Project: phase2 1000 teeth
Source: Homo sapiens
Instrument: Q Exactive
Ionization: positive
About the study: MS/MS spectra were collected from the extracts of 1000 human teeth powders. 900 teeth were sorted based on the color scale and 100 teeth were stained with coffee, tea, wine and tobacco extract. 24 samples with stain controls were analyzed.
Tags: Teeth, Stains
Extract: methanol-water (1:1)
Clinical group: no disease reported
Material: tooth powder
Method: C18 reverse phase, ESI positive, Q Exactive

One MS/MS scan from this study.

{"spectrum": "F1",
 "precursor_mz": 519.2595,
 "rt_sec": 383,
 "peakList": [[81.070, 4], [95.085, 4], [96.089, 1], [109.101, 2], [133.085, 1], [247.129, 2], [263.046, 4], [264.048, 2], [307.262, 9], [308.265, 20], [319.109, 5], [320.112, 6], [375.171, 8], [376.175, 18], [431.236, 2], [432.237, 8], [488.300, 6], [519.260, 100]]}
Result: Low-mass fragments fit 109.101 C8H13+, 95.085 C7H11+, 81.070 C6H9+.
